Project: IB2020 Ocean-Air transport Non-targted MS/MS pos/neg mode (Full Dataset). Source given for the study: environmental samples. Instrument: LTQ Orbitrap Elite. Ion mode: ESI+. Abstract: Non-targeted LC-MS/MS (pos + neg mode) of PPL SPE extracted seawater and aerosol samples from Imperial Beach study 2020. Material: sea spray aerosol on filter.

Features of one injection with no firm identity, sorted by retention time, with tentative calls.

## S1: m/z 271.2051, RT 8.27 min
  109.1009(0.03) <C8H13+>
  155.0851(0.04) <C12H11+>
  157.1004(0.03) <C12H13+>
  169.1013(0.03) <C13H13+>
  171.1167(0.03) <C13H15+>
  173.1320(0.08) <C13H17+ (C6H10O lost)>
  183.1168(0.04) <C14H15+ (C5H12O lost)>
  185.1320(0.21) <C14H17+ (C5H10O lost)>
  187.1477(0.06) <C14H19+ (C5H8O lost)>
  197.1320(0.15) <C15H17+ (C4H10O lost)>
  199.1475(0.15) <C15H19+ (C4H8O lost)>
  201.0900(0.04)
  211.1116(0.04)
  211.1474(0.10) <C16H19+ (C3H8O lost)>
  213.1630(0.09) <C16H21+ (C3H6O lost)>
  215.1427(0.07) <C15H19O+ (C4H8 lost)>
  225.1275(0.04)
  225.1629(0.05) <C17H21+ (C2H6O lost)>
  229.1208(0.04)
  229.1577(0.06) <C16H21O+ (C3H6 lost)>
  241.1946(0.06) <C18H25+ (CH2O lost)>
  243.1370(0.04)
  243.1729(0.04) <C17H23O+ (C2H4 lost)>
  243.2093(0.03) <C18H27+ (CO lost)>
  253.1229(0.07)
  253.1583(0.09)
  253.1945(0.15) <C19H25+ (H2O lost)>
  271.2059(1.00) <C19H27O+ precursor>
Result: Ion formula C19H27O+; adduct and structure open. A better scan would help confirm this. Estimated probability 0.98.

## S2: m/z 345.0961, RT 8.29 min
  203.1070(0.01)
  285.1846(0.01)
  299.1652(0.01)
  299.2010(0.01)
  315.0492(0.01)
  327.1595(0.01)
  327.1953(0.01)
  330.0727(0.23) <C17H14O7+•>
  345.0960(1.00) <C18H17O7+ precursor>
Result: [M+H]+ of C18H16O7; a weak lead is Penduletin, COc1cc2oc(-c3ccc(O)cc3)c(OC)c(=O)c2c(O)c1OC or something close to it. Likely class: Flavonoids. Estimated probability 0.58.

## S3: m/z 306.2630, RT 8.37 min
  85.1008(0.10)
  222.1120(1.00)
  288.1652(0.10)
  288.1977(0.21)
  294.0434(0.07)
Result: Ion formula probably C16H36NO4+. A better scan would help confirm this.

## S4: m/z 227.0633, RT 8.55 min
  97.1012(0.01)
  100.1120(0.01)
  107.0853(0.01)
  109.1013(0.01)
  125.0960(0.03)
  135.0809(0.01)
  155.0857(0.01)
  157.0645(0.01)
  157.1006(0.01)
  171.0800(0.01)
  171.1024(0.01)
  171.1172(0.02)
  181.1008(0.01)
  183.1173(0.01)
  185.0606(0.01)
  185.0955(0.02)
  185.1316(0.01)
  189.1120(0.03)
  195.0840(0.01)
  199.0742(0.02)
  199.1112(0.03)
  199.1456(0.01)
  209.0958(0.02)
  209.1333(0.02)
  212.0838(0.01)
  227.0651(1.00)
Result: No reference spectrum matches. No formula scored well.

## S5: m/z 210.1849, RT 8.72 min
  83.0852(0.02) <C6H11+>
  128.1067(0.25) <C7H14NO+ (C6H10 lost)>
  156.0568(0.01)
  166.0411(0.01)
  185.0379(0.01)
  189.0328(0.01)
  190.0405(0.02)
  192.1099(0.01)
  194.0361(0.01)
  195.0799(0.01)
  195.1152(0.01)
  198.0465(0.01)
  210.1847(1.00) <C13H24NO+ precursor>
Result: Ion formula probably C13H24NO+. This ion alone may not settle the call. Estimated probability 0.89.

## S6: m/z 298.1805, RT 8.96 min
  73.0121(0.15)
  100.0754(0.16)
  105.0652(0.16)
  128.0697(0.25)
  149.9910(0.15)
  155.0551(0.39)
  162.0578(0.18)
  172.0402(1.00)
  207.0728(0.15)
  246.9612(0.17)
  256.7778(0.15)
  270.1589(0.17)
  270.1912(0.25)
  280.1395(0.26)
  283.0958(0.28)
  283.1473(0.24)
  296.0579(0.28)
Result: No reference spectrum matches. No formula scored well. Fragments with one fitting formula: 105.0652 C3H9N2O2+, 100.0754 C5H10NO+.

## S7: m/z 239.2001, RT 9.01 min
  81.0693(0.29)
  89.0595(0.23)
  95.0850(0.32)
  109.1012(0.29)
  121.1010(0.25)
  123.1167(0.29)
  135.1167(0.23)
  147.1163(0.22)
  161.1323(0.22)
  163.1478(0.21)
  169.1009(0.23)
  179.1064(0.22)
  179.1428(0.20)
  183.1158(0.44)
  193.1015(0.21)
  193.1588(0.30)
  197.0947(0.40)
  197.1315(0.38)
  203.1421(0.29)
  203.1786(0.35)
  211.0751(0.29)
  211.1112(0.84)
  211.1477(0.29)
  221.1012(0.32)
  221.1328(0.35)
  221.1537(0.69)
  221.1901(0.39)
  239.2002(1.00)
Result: Likely formula C15H26O2 ([M+H]+, ion C15H27O2+).

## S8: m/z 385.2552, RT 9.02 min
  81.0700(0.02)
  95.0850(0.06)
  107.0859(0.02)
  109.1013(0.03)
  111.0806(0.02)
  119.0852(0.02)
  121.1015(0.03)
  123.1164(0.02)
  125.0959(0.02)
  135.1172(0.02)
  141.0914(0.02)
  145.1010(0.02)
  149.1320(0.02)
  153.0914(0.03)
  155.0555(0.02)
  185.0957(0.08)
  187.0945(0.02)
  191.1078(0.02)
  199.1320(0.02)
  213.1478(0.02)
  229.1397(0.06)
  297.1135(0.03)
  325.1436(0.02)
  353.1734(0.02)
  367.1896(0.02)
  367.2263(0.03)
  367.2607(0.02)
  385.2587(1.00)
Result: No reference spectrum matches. No formula scored well. Fragments with one fitting formula: 149.1320 C11H17+, 145.1010 C11H13+, 125.0959 C8H13O+, 123.1164 C9H15+, 119.0852 C9H11+, 111.0806 C7H11O+, 109.1013 C8H13+, 95.0850 C7H11+, 81.0700 C6H9+.

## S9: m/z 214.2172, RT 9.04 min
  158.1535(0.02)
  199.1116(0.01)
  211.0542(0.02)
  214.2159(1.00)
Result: Ion formula probably C13H28NO+.

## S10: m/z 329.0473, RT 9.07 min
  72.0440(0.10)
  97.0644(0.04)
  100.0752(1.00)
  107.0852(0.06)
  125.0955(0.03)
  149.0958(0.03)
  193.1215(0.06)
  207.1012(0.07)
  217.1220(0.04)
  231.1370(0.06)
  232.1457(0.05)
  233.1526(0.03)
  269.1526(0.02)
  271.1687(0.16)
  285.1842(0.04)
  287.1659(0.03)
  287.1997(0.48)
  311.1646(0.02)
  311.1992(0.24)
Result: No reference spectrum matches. No formula scored well. Fragments with one fitting formula: 107.0852 C8H11+, 100.0752 C5H10NO+, 72.0440 C3H6NO+.

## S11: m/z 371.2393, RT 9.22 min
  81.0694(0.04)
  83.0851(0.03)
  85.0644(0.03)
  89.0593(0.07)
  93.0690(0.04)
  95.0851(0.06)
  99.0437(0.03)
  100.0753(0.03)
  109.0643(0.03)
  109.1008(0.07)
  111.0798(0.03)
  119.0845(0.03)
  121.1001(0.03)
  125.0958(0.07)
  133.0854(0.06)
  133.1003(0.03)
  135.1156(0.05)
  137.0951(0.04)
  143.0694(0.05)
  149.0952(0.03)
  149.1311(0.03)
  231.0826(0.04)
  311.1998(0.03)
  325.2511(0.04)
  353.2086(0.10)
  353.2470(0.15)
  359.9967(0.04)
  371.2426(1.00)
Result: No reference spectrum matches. No formula scored well. Fragments with one fitting formula: 133.0854 C6H13O3+, 125.0958 C8H13O+, 111.0798 C7H11O+, 109.1008 C8H13+, 109.0643 C7H9O+, 100.0753 C5H10NO+, 99.0437 C5H7O2+, 95.0851 C7H11+, 89.0593 C4H9O2+, 85.0644 C5H9O+, 83.0851 C6H11+, 81.0694 C6H9+.

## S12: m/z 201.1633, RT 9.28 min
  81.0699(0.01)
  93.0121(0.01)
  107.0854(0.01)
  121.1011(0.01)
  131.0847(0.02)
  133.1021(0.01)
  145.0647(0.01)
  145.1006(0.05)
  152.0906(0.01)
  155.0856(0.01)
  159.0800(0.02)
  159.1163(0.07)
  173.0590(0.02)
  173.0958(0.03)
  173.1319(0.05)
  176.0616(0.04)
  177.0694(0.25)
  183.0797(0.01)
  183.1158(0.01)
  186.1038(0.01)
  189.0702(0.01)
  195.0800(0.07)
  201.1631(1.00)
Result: Ion formula C15H21+; adduct and structure open.

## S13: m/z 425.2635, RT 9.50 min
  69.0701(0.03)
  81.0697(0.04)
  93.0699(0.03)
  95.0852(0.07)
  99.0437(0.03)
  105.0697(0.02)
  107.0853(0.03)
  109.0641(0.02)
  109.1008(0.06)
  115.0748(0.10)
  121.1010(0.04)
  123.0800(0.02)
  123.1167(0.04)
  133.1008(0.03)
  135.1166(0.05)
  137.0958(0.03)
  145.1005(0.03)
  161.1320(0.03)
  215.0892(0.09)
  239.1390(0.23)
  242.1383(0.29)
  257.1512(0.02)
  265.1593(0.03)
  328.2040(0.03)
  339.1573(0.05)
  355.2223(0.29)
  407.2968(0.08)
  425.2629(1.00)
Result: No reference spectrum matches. Formula candidates: C22H37N2O6+ 0.89. The first would be C22H36N2O6 as [M+H]+. Under C22H37N2O6+: peaks explained: 355.2223 C18H31N2O5+, 242.1383 C12H20NO4+, 239.1390 C12H19N2O3+, 161.1320 C12H17+, 145.1005 C11H13+, 137.0958 C9H13O+, 135.1166 C10H15+, 133.1008 C10H13+, 123.1167 C9H15+, 123.0800 C8H11O+, 121.1010 C9H13+, 115.0748 C6H11O2+, 109.1008 C8H13+, 109.0641 C7H9O+, 107.0853 C8H11+, 105.0697 C8H9+, 99.0437 C5H7O2+, 95.0852 C7H11+, 93.0699 C7H9+, 81.0697 C6H9+, 69.0701 C5H9+.

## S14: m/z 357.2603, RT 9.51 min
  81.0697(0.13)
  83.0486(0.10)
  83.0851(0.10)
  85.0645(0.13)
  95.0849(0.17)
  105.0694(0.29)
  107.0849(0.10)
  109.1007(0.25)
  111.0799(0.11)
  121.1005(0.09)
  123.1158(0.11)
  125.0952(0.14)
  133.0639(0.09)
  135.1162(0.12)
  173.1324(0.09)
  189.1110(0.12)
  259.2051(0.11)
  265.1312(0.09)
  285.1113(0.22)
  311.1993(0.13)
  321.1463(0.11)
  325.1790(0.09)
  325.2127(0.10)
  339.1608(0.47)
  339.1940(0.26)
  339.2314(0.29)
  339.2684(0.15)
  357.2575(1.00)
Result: Ion formula C18H38NaO5+; adduct and structure open. This ion alone may not settle the call.

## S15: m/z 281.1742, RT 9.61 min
  69.0696(0.08) <C5H9+>
  81.0694(0.08) <C6H9+>
  95.0852(0.12) <C7H11+>
  109.1008(0.11) <C8H13+>
  113.0957(0.06) <C7H13O+>
  121.1006(0.07) <C9H13+>
  123.1165(0.20) <C9H15+>
  133.1010(0.05) <C10H13+>
  135.1162(0.07) <C10H15+>
  147.1170(0.05) <C11H15+>
  149.1322(0.06) <C11H17+>
  153.0910(0.08) <C9H13O2+>
  165.0910(0.08) <C10H13O2+>
  179.1064(0.10) <C11H15O2+>
  183.1371(0.10) <C11H19O2+ (C5H6O2 lost)>
  193.1217(0.06) <C12H17O2+ (C4H8O2 lost)>
  195.1014(0.62) <C11H15O3+ (C5H10O lost)>
  195.1375(1.00) <C12H19O2+ (C4H6O2 lost)>
  203.1793(0.13) <C15H23+ (CH2O4 lost)>
  207.1011(0.38) <C12H15O3+ (C4H10O lost)>
  207.1372(0.11) <C13H19O2+ (C3H6O2 lost)>
  221.1160(0.10) <C13H17O3+ (C3H8O lost)>
  232.1452(0.10) <C15H20O2+•>
  245.1894(0.10)
  248.1401(0.55) <C15H20O3+•>
  263.1429(0.06)
  263.1642(0.98) <C16H23O3+ (H2O lost)>
  263.1999(0.72)
Result: Likely formula C16H24O4 ([M+H]+, ion C16H25O4+). Estimated probability 0.75.

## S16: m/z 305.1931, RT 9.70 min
  69.0694(0.02) <C5H9+>
  81.0695(0.01) <C6H9+>
  83.0851(0.02) <C6H11+>
  95.0853(0.02) <C7H11+>
  97.1008(0.02) <C7H13+>
  107.0852(0.01) <C8H11+>
  109.1008(0.01) <C8H13+>
  123.1166(0.01) <C9H15+>
  135.1166(0.02) <C10H15+>
  149.0419(0.02) <C9H9S+>
  161.0422(0.02) <C10H9S+>
  163.0585(0.01)
  175.0573(0.03) <C11H11S+>
  189.0729(0.04) <C12H13S+>
  191.0899(0.01)
  199.1467(0.01) <C15H19+>
  203.0884(0.06) <C13H15S+>
  205.1043(0.01) <C13H17S+>
  213.1630(0.01) <C16H21+ (C3H8OS lost)>
  217.1042(0.09) <C14H17S+ (C5H12O lost)>
  231.1196(0.05) <C15H19S+ (C4H10O lost)>
  245.1347(0.03) <C16H21S+ (C3H8O lost)>
  245.1896(0.03) <C17H25O+ (C2H4S lost)>
  255.2105(0.03) <C19H27+ (H2OS lost)>
  273.1856(0.01)
  287.2005(0.02)
  287.2344(0.03)
  305.1912(1.00) <C19H29OS+ precursor>
Result: Ion formula probably C19H29OS+. Estimated probability 0.82.

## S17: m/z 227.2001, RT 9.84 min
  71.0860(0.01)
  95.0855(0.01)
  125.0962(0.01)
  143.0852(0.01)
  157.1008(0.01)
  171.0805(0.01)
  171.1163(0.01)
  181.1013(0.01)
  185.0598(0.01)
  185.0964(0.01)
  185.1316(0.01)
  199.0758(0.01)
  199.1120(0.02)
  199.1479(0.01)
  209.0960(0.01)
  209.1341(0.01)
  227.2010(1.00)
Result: Ion formula C14H27O2+; adduct and structure open. A better scan would help confirm this.

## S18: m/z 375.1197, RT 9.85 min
  57.0677(0.01)
  57.0705(0.02) <C4H9+>
  100.0754(0.04) <C5H10NO+>
  108.0780(0.01) <C5H11NNa+>
  118.0861(0.01) <C5H12NO2+>
  150.1250(0.01) <C8H17NNa+>
  154.0296(0.01) <C5H9NNaOS+>
  155.0374(0.02)
  156.1381(0.08) <C9H18NO+>
  157.1417(0.01)
  172.1147(0.01)
  187.0094(0.15)
  188.0174(0.07) <C5H11NNaOS2+>
  194.1155(0.01)
  210.0921(0.05) <C9H17NNaOS+>
  211.0985(0.01)
  219.9889(0.01)
  235.0702(0.02)
  243.0719(0.17)
  244.0789(0.04) <C9H19NNaOS2+>
  261.0819(0.01)
  276.0514(0.02) <C9H19NNaOS3+ (C5H9NO lost)>
  304.0819(0.01) <C11H23NNaOS3+ (C3H5NO lost)>
  311.1759(0.10) <C14H28N2NaO2S+ (S2 lost)>
  312.1793(0.01)
  375.1198(1.00) <C14H28N2NaO2S3+ precursor>
Result: Ion formula probably C14H28N2NaO2S3+. Estimated probability 0.70.

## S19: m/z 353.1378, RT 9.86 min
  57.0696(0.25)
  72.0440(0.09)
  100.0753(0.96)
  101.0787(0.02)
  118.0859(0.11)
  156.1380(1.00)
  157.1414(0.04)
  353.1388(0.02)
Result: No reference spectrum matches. No formula scored well. Fragments with one fitting formula: 156.1380 C9H18NO+, 118.0859 C5H12NO2+, 100.0753 C5H10NO+, 72.0440 C3H6NO+, 57.0696 C4H9+.
